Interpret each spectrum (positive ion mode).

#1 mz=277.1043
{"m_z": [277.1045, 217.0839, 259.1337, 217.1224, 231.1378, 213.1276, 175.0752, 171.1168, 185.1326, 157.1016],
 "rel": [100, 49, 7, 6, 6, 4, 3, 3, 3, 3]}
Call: No annotation. Retention 5.8 min.

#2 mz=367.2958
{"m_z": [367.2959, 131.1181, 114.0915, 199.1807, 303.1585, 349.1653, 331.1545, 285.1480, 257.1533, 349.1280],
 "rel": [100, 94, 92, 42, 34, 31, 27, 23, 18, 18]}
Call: Low-mass fragments fit 131.1181 C6H15N2O+, 114.0915 C6H12NO+. Retention 5.8 min.

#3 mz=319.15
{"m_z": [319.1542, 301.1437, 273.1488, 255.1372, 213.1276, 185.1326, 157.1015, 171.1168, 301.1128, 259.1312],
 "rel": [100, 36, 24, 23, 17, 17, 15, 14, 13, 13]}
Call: No annotation. Retention 5.6 min.

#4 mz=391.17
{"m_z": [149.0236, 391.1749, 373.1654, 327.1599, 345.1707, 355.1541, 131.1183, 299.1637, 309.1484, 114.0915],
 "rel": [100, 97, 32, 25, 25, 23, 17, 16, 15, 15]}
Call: Reads as calcium adduct ion (CaC16H33NO5S+). Estimated probability 0.53. Retention 5.8 min.

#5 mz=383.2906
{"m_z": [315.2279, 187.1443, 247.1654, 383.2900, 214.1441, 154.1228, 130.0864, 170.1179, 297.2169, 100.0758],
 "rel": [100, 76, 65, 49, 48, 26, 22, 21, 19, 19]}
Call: Low-mass fragments fit 170.1179 C9H16NO2+, 154.1228 C9H16NO+, 130.0864 C6H12NO2+. Retention 5.8 min.

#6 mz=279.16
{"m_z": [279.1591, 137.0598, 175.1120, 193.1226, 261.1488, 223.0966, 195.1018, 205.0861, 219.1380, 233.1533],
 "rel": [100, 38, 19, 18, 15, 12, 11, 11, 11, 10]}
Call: Unassigned. Retention 5.8 min.

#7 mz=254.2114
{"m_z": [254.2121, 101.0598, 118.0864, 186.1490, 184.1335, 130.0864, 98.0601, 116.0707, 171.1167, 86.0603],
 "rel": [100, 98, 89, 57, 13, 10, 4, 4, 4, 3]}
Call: Low-mass fragments fit 130.0864 C6H12NO2+, 118.0864 C5H12NO2+, 101.0598 C5H9O2+. Retention 5.8 min.

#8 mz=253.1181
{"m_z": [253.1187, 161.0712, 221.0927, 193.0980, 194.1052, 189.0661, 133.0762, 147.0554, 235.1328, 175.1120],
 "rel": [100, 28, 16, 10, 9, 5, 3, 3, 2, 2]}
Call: Low-mass fragments fit 133.0762 C8H9N2+. Retention 5.6 min.

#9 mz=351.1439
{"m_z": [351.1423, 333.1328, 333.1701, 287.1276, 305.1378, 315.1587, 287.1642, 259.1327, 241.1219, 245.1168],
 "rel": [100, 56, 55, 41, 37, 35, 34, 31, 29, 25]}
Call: Not annotated. Retention 5.7 min.

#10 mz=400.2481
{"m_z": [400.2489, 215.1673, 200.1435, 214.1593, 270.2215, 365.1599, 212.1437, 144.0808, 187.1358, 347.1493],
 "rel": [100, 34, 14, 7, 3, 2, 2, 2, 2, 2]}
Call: Low-mass fragments fit 144.0808 C10H10N+. Retention 5.7 min.

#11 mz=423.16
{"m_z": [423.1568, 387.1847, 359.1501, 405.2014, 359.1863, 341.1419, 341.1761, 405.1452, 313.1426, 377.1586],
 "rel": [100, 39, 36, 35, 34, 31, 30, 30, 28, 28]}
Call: Reads as calcium adduct ion (CaC16H33NO7S+). A better scan would help confirm this. Estimated probability 0.80. Retention 5.8 min.

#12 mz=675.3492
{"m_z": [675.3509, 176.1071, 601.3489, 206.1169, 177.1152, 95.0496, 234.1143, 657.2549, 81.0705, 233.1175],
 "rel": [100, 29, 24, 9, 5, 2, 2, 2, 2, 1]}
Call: Low-mass fragments fit 95.0496 C6H7O+, 81.0705 C6H9+. Retention 5.7 min.

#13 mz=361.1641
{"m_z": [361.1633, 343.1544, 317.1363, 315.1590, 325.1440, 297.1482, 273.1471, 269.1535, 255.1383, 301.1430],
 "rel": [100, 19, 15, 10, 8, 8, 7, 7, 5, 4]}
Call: No annotation. Retention 5.7 min.

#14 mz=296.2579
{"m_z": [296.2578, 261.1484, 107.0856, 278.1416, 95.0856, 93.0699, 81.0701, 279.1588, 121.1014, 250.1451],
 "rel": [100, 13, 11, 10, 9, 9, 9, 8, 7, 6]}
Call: Low-mass fragments fit 107.0856 C8H11+, 95.0856 C7H11+, 93.0699 C7H9+. Retention 5.7 min.

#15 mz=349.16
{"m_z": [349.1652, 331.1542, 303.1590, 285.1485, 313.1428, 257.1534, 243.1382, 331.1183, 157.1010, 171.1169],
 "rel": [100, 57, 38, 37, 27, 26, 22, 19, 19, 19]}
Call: Low-mass fragments fit 171.1169 C13H15+. Retention 5.8 min.

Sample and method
Source given for the study: environmental samples
Acquired on: Q Exactive
Material: seawater dissolved organic matter
Method: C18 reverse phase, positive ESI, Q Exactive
Latitude and longitude as deposited: 34.85 N, 121.53 W
Extract: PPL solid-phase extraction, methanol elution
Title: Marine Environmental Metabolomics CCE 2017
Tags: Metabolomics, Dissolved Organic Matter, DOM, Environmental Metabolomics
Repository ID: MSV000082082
